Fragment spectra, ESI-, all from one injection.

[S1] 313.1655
large, >10%: 59.014 [C2H3O2-] / 87.009 [C3H3O3-] / 91.022 / 152.085 [C9H12O2-•] / 313.167 [precursor].
Result: Best ion formula, uncertain: C16H25O6-. (p = 0.72) The spectrum may be mixed. RT = 9.3 min Energy setting: 30.

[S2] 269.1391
large, >10%: 72.993 [C2HO3-] / 143.071 [C7H11O3-].
Result: Best ion formula, uncertain: C14H21O5-. This scan alone may not settle the call. (p = 0.87) The spectrum may be mixed. RT = 9.3 min Energy setting: 30.

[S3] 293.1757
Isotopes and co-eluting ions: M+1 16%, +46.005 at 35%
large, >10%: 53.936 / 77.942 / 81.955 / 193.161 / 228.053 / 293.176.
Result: Composition C17H25O4-; not identified further. RT = 9.3 min Energy setting: 30.

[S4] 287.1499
large, >10%: 59.014 [C2H3O2-] / 203.973 / 227.974. small, <10%: 73.030 [C3H5O2-] / 87.009 [C3H3O3-] / 113.059.
Result: Best ion formula, uncertain: C14H23O6-. (p = 0.57) The spectrum may be mixed. RT = 9.3 min Energy setting: 30.

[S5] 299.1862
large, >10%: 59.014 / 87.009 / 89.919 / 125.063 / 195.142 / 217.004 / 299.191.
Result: No confident match or formula. The spectrum may be mixed. RT = 9.3 min Energy setting: 30.

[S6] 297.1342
large, >10%: 57.034 [C3H5O-] / 77.098 / 215.093 [C10H15O5- loss of C5H6O].
Result: Best ion formula, uncertain: C15H21O6-. (p = 0.54) The spectrum may be mixed. RT = 9.3 min Energy setting: 30.

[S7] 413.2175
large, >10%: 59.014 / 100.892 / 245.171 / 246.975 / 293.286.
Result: Best ion formula, uncertain: C21H33O8-. This scan alone may not settle the call. Much of the strong signal is not assigned to this ion. The spectrum may be mixed. RT = 9.3 min Energy setting: 30.

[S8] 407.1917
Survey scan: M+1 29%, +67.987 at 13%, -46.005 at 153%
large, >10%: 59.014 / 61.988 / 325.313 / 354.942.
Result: Best ion formula, uncertain: C18H31O10-. This scan alone may not settle the call. Much of the strong signal is not assigned to this ion. RT = 9.3 min Energy setting: 30.

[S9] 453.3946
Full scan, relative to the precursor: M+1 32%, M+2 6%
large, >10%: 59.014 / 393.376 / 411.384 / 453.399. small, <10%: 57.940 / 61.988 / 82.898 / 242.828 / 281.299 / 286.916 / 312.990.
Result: Losses from the precursor: C2H2O to 411.384. Tentative formulas, best first: C28H53O4- 0.86. If right, neutral C28H54O4, [M-H]-. Under C28H53O4-: assigned ions: 411.384 C26H51O3-, 59.014 C2H3O2-. RT = 9.3 min Energy setting: 30.

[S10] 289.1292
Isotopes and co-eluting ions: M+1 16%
large, >10%: 59.014 [C2H3O2-] / 60.017 / 87.009 [C3H3O3-] / 113.061 [C6H9O2-] / 228.977 / 289.130 [precursor]. small, <10%: 97.066 [C6H9O-] / 142.145 / 185.944.
Result: Best ion formula, uncertain: C13H21O7-. (p = 0.80). RT = 9.3 min Energy setting: 30.

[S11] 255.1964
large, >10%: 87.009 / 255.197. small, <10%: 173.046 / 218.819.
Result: Best ion formula, uncertain: C15H27O3-. The spectrum may be mixed. RT = 9.3 min Energy setting: 30.

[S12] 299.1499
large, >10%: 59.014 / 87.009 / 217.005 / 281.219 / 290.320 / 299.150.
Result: Best ion formula, uncertain: C15H23O6-. This scan alone may not settle the call. The spectrum may be mixed. RT = 9.3 min Energy setting: 30.

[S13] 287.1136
large, >10%: 59.014 [C2H3O2-] / 227.974 / 287.113 [precursor]. small, <10%: 60.065 / 62.904 / 136.058 / 185.962 / 203.973 / 259.063.
Result: Best ion formula, uncertain: C13H19O7-. Another ion of the same compound would help confirm this. (p = 0.74) The spectrum may be mixed. RT = 9.3 min Energy setting: 30.

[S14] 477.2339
large, >10%: 57.035 [C3H5O-] / 59.014 [C2H3O2-] / 87.009 [C3H3O3-] / 97.066 [C6H9O-] / 113.061 [C6H9O2-] / 135.154 / 174.969 / 177.805 / 260.916.
Result: Best ion formula, uncertain: C22H37O11-. (p = 0.68) The spectrum may be mixed. RT = 9.3 min Energy setting: 30.

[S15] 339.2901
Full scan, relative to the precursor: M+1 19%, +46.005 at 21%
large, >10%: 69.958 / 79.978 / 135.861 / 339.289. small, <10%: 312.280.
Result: Best ion formula, uncertain: C21H39O3-. RT = 9.3 min Energy setting: 30.

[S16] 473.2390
large, >10%: 57.034 [C3H5O-] / 59.014 [C2H3O2-] / 87.009 [C3H3O3-] / 96.013 / 113.061 [C6H9O2-] / 130.105 / 217.078 / 325.059.
Result: Best ion formula, uncertain: C23H37O10-. This scan alone may not settle the call. (p = 0.71) The spectrum may be mixed. RT = 9.3 min Energy setting: 30.

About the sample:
Sample origin: Caenorhabditis elegans
Acquired on: Thermo Orbitrap ID-X Tribrid
Material: whole worms (day 1 adults)
Genotype: osm-8(dr170) mutant
Time: day 1 adult
Medium: NGM plates with OP50, 51 mM NaCl
Method: negative mode lipidomics, C18
Sample metadata: sample source: C.Elegans tissue
Dataset: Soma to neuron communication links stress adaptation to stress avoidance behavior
